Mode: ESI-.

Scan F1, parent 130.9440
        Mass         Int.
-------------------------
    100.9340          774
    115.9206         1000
Likely inorganic or metal-containing ion. (p = 0.80).

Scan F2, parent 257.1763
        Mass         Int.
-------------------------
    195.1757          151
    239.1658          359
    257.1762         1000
[M-H]- of C14H26O4; a weak lead is Tetradecanedioic acid, O=C(O)CCCCCCCCCCCCC(=O)O or something close to it. Class: Fatty Acyls. (p = 0.65).
Fragment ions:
- m/z 257.1762 C14H25O4- precursor
- m/z 239.1658 C14H23O3- (H2O lost)
- m/z 195.1757 C13H23O- (CH2O3 lost)
Chance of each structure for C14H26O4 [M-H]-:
- 0.65 Tetradecanedioic acid, O=C(O)CCCCCCCCCCCCC(=O)O
- 0.04 3,8-dimethyldodecanedioic acid, CC(CCCCC(C)CC(=O)O)CCCC(=O)O
- 0.31 something else

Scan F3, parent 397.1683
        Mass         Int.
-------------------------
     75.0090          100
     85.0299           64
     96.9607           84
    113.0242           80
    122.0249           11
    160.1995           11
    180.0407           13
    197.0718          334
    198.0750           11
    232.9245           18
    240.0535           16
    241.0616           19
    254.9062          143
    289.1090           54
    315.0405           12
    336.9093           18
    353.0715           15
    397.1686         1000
Unassigned.

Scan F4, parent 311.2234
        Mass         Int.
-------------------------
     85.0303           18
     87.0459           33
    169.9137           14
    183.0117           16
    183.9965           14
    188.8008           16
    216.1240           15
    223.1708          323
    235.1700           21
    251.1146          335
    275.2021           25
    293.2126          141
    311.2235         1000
The ion is C18H31O4-. (p = 1.00).
Fragment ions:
- m/z 311.2235 C18H31O4- precursor
- m/z 293.2126 C18H29O3- (H2O lost)
- m/z 275.2021 C18H27O2- (2 H2O lost)
- m/z 235.1700 C15H23O2- (C3H8O2 lost)
- m/z 223.1708 C14H23O2- (C4H8O2 lost)
- m/z 87.0459 C4H7O2-
- m/z 85.0303 C4H5O2-

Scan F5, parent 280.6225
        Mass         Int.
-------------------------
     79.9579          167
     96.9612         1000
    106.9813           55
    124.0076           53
Likely inorganic or metal-containing ion. (p = 0.80).

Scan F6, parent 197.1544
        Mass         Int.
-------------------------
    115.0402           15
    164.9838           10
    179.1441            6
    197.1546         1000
Ion C12H21O2-, likely [M-H]- of C12H22O2; structure open.

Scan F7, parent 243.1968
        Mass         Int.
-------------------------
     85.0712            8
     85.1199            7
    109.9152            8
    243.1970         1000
Tentative composition C14H27O3-.

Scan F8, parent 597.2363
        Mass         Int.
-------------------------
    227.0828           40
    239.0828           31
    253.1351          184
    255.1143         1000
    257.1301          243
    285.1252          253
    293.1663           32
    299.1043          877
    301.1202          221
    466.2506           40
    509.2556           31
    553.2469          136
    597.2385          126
Tentative composition C33H33N4O7-. (p = 0.70).
Fragment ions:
- m/z 597.2385 C33H33N4O7- precursor
- m/z 553.2469 C32H33N4O5- (CO2 lost)
- m/z 301.1202 C16H17N2O4-
- m/z 299.1043 C16H15N2O4-
- m/z 285.1252 C16H17N2O3-
- m/z 257.1301 C15H17N2O2-
- m/z 255.1143 C15H15N2O2-
- m/z 253.1351 C16H17N2O-

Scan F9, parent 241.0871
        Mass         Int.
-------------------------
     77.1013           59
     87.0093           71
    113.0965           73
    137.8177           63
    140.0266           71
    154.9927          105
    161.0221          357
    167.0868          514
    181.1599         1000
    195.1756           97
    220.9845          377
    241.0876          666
Tentative composition C15H13O3-.

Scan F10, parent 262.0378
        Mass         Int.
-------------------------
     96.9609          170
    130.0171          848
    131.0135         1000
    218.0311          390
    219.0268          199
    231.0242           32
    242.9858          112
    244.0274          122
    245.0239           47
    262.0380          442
Likely metal adduct ion. (p = 0.60).

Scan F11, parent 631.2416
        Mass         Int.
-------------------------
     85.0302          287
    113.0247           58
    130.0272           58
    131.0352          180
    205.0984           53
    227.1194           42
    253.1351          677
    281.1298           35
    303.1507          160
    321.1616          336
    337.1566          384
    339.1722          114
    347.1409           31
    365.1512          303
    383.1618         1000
Unknown.

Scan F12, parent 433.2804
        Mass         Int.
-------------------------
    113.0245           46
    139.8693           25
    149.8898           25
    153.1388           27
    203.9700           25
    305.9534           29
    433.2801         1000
Tentative composition C22H41O8-.

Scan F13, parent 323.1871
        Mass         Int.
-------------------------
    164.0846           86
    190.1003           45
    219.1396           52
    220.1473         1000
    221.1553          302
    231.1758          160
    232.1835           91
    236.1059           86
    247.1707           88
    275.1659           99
Candidate ion formulas, none certain: C18H27O5- (100% of fragment height). If C18H27O5-: main product ions: 275.1659 C17H23O3-, 247.1707 C16H23O2-, 231.1758 C16H23O-, 221.1553 C14H21O2-, 219.1396 C14H19O2-.

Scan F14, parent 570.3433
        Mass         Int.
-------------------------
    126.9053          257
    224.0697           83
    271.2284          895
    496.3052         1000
Tentatively the lipid LPC 16:0;O (C24H50NO8P, [M+CH3COO]-). (p = 0.76).
Fragment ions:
- m/z 496.3052 C23H47NO8P- (C3H6O2 lost)
- m/z 271.2284 C16H31O3-
- m/z 224.0697 C7H15NO5P-

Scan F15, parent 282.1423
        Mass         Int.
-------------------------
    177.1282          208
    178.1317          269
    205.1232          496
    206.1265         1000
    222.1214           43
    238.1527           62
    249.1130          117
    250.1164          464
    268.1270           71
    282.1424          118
The ion is C15H21O5-. The selected precursor is its M+1 isotope peak.

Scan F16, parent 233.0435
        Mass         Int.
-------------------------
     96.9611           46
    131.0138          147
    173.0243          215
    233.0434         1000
Tentative composition C10H10NaO5-. This ion alone may not settle the call. (p = 0.64).

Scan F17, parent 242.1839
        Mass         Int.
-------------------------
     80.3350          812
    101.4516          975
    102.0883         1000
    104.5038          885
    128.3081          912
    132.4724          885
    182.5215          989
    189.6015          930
Tentative composition C14H25O3-. The selected precursor is its M+1 isotope peak.

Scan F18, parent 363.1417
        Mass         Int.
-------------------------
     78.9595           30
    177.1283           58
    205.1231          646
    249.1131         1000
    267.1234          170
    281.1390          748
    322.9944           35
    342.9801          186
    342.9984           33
No annotation.

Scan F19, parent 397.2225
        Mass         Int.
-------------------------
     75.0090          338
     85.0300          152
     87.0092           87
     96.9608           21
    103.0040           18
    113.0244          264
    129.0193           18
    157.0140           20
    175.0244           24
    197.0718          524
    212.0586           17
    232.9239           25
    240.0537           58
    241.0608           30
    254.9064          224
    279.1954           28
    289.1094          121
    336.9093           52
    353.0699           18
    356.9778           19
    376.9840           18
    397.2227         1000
Ion C21H33O7-, likely [M-H]- of C21H34O7; structure open.

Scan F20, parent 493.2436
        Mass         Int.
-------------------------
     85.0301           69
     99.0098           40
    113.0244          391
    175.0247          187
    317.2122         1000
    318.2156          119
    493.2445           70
Ion C26H37O9-, likely [M-H]- of C26H38O9; structure open. (p = 0.88).
Fragment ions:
- m/z 493.2445 C26H37O9- precursor
- m/z 317.2122 C20H29O3-
- m/z 175.0247 C6H7O6-
- m/z 113.0244 C5H5O3-
- m/z 85.0301 C4H5O2-

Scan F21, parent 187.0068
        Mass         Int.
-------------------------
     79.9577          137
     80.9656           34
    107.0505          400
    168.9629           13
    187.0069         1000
Likely p-Cresol sulfate, Cc1ccc(OS(=O)(=O)O)cc1 (C7H8O4S, [M-H]-). (p = 0.74).
Fragment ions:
- m/z 187.0069 C7H7O4S- precursor
- m/z 107.0505 C7H7O- (SO3 lost)
- m/z 80.9656 HO3S-
Chance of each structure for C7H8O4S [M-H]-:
- 0.74 p-Cresol sulfate, Cc1ccc(OS(=O)(=O)O)cc1
- 0.05 o-cresol sulfate, Cc1ccccc1OS(=O)(=O)O
- 0.21 something else

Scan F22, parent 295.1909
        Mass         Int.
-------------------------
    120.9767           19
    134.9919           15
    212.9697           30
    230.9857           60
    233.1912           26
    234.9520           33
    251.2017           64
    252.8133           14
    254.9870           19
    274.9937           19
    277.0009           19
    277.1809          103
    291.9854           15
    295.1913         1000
Ion C17H27O4-, likely [M-H]- of C17H28O4; structure open.
